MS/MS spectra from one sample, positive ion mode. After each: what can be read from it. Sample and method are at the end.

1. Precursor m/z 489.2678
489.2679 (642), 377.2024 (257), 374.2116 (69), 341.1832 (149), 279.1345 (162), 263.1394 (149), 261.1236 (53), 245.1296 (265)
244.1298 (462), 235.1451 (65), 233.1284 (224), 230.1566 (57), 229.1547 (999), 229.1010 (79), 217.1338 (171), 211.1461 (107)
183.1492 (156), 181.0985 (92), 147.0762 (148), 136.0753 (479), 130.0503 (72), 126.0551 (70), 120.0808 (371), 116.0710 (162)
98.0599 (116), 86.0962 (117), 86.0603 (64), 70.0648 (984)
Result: Tentative composition C25H37N4O6+. Confidence 0.68. It comes off at 166 s.
Peaks: 70.0648 = C4H8N+ | 86.0603 = C4H8NO+ | 86.0962 = C5H12N+ | 98.0599 = C5H8NO+ | 116.0710 = C5H10NO2+ | 120.0808 = C8H10N+ | 126.0551 = C6H8NO2+ | 130.0503 = C5H8NO3+ | 136.0753 = C8H10NO+ | 147.0762 = C5H11N2O3+ | 181.0985 = C9H13N2O2+ | 217.1338 = C13H17N2O+ | 229.1010 = C18H13+ | 229.1547 = C11H21N2O3+ | 233.1284 = C13H17N2O2+ | 235.1451 = C13H19N2O2+ | 244.1298 = C10H18N3O4+ | 245.1296 = C14H17N2O2+ | 261.1236 = C14H17N2O3+ | 263.1394 = C14H19N2O3+ | 279.1345 = C14H19N2O4+ | 341.1832 = C15H25N4O5+ (C10H12O lost) | 489.2679 = precursor
Ranked candidates for C25H36N4O6 [M+H]+: CC(C)CC(N)C(=O)N1CCCC1C(=O)NC(Cc1ccc(O)cc1)C(=O)N1CCCC1C(=O)O (0.05) | CCC(C)C(N)C(=O)N1CCCC1C(=O)NC(Cc1ccc(O)cc1)C(=O)N1CCCC1C(=O)O (in silico) (0.05) | not listed (0.90)

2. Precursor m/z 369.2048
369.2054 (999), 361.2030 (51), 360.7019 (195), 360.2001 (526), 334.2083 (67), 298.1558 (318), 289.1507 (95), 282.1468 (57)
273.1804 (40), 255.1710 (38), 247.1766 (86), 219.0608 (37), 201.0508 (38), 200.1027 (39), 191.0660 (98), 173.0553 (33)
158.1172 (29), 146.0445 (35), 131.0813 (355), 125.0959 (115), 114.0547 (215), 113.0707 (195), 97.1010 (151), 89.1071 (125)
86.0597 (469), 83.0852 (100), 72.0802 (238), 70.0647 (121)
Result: By mass alone: 131.0813 C5H11N2O2+, 114.0547 C5H8NO2+, 113.0707 C5H9N2O+, 97.1010 C7H13+, 89.1071 C4H13N2+, 86.0597 C4H8NO+, 83.0852 C6H11+, 72.0802 C4H10N+, 70.0647 C4H8N+. Commonly read as 70.0647 (proline immonium), though other structures fit. No confident formula. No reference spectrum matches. It comes off at 207 s.

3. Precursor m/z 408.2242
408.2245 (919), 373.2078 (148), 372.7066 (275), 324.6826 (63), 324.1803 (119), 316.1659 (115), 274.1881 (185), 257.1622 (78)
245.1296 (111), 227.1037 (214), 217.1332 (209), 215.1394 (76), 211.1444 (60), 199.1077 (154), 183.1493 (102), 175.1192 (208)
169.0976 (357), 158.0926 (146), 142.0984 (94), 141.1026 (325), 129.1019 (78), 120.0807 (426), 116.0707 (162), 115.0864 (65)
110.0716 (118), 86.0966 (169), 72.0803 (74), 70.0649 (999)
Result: By mass alone: 120.0807 C8H10N+, 116.0707 C5H10NO2+, 115.0864 C5H11N2O+, 86.0966 C5H12N+, 72.0803 C4H10N+, 70.0649 C4H8N+. Commonly read as 120.0807 (phenylalanine immonium), 86.0966 (leucine or isoleucine immonium), 70.0649 (proline immonium), though other structures fit. No confident formula. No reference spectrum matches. It comes off at 246 s.

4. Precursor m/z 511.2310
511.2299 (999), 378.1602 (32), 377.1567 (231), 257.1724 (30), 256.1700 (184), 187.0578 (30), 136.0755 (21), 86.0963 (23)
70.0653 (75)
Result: By mass alone: 86.0963 C5H12N+, 70.0653 C4H8N+. Commonly read as 70.0653 (proline immonium), though other structures fit. No confident formula. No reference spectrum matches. It comes off at 581 s.

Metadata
Species: Burkholderia
MS platform: impact
Preparation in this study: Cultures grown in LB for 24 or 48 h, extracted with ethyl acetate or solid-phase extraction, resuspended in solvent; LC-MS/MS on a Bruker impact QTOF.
Sample metadata: treatment: untreated control; time: 24 h; extract: solid-phase extraction; strain: Burkholderia ambifaria H14274; medium: LB
Dataset: Burkholderia trimethoprim LB
